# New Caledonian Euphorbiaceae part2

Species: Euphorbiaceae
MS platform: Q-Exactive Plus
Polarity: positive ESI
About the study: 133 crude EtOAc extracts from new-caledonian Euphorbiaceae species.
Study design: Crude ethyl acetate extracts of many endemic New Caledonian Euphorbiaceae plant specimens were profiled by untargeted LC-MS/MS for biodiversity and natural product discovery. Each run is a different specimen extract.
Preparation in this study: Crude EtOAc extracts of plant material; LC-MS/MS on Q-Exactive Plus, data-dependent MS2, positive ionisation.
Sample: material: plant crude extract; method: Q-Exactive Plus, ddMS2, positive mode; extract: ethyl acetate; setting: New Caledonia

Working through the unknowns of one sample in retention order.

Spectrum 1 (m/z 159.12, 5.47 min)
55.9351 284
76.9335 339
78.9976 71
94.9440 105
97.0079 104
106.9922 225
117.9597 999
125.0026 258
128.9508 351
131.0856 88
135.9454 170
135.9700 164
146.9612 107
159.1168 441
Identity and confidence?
No formula scored well. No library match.

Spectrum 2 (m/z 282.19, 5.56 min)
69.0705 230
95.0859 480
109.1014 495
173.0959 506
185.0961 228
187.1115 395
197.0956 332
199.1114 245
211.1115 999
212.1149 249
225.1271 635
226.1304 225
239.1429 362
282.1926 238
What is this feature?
Small ions: 109.1014 C8H13+, 95.0859 C7H11+, 69.0705 C5H9+. No formula scored well. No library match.

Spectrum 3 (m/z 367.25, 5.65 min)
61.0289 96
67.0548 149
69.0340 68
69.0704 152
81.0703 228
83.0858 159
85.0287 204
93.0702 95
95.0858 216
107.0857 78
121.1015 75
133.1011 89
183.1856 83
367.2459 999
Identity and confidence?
Small ions: 95.0858 C7H11+, 93.0702 C7H9+, 85.0287 C4H5O2+, 83.0858 C6H11+, 81.0703 C6H9+, 69.0704 C5H9+, 67.0548 C5H7+, 61.0289 C2H5O2+. No formula scored well. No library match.

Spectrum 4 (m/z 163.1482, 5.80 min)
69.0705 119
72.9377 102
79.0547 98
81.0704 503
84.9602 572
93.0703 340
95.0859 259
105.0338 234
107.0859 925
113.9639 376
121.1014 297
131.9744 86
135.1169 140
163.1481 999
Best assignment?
Small ions: 135.1169 C10H15+, 107.0859 C8H11+, 95.0859 C7H11+, 93.0703 C7H9+, 81.0704 C6H9+, 79.0547 C6H7+, 69.0705 C5H9+. No formula scored well. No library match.

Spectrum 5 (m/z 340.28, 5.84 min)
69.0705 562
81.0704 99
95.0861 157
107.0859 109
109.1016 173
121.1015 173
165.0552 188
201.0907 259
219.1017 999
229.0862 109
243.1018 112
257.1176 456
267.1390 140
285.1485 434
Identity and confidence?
Small ions: 109.1016 C8H13+, 107.0859 C8H11+, 95.0861 C7H11+, 81.0704 C6H9+, 69.0705 C5H9+. No formula scored well. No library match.

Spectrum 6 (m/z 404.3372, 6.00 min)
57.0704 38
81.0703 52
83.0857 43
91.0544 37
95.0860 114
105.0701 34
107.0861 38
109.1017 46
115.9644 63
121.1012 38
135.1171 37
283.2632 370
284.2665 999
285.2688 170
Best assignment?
Small ions: 95.0860 C7H11+, 81.0703 C6H9+. No formula scored well. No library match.

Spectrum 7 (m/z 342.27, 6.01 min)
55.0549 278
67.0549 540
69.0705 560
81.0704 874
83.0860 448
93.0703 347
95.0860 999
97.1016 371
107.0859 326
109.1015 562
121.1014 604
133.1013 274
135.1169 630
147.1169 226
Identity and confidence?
Small ions: 135.1169 C10H15+, 109.1015 C8H13+, 107.0859 C8H11+, 97.1016 C7H13+, 95.0860 C7H11+, 93.0703 C7H9+, 83.0860 C6H11+, 81.0704 C6H9+. No formula scored well. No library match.

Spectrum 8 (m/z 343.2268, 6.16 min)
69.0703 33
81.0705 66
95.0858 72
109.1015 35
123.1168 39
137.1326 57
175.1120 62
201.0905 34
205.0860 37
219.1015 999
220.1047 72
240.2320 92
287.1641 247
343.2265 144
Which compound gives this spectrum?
Small ions: 137.1326 C10H17+, 95.0858 C7H11+, 81.0705 C6H9+. No formula scored well. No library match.

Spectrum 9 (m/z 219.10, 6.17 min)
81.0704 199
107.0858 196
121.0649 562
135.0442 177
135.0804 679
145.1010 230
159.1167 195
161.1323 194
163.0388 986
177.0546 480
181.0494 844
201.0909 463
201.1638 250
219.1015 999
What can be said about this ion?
Small ions: 159.1167 C12H15+, 145.1010 C11H13+, 135.0804 C9H11O+, 121.0649 C8H9O+, 107.0858 C8H11+, 81.0704 C6H9+. No formula scored well. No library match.

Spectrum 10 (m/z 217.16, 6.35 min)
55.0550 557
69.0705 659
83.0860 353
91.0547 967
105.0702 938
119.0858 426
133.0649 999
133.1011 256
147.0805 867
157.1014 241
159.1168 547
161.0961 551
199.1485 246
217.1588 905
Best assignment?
Small ions: 159.1168 C12H15+, 157.1014 C12H13+, 119.0858 C9H11+, 105.0702 C8H9+, 91.0547 C7H7+, 83.0860 C6H11+. No formula scored well. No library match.

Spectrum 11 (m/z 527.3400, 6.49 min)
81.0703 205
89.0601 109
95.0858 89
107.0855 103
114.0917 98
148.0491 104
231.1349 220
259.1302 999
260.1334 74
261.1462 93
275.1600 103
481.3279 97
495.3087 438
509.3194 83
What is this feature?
Small ions: 114.0917 C6H12NO+, 107.0855 C8H11+, 95.0858 C7H11+, 89.0601 C4H9O2+, 81.0703 C6H9+. No formula scored well. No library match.

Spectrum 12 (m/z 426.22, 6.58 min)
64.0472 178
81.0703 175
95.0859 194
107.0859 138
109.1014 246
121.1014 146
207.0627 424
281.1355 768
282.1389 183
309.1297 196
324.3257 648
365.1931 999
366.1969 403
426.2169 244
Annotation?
Small ions: 109.1014 C8H13+, 107.0859 C8H11+, 95.0859 C7H11+, 81.0703 C6H9+. No formula scored well. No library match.

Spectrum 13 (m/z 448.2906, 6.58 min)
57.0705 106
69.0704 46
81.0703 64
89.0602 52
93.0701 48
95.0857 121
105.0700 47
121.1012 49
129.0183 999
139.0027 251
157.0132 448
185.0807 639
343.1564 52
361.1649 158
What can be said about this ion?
Small ions: 157.0132 C6H5O5+, 129.0183 C5H5O4+, 95.0857 C7H11+, 89.0602 C4H9O2+, 81.0703 C6H9+, 57.0705 C4H9+. No formula scored well. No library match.

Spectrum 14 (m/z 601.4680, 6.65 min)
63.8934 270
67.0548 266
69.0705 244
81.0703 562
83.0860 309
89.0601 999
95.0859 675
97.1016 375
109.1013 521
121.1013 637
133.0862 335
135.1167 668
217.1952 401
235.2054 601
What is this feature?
Small ions: 135.1167 C10H15+, 109.1013 C8H13+, 97.1016 C7H13+, 95.0859 C7H11+, 89.0601 C4H9O2+, 83.0860 C6H11+, 81.0703 C6H9+, 67.0548 C5H7+. No formula scored well. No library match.

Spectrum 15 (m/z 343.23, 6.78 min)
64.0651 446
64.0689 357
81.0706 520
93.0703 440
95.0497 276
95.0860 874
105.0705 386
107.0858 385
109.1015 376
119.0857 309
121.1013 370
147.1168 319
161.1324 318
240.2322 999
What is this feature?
Small ions: 119.0857 C9H11+, 109.1015 C8H13+, 107.0858 C8H11+, 105.0705 C8H9+, 95.0860 C7H11+, 95.0497 C6H7O+, 93.0703 C7H9+. No formula scored well. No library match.
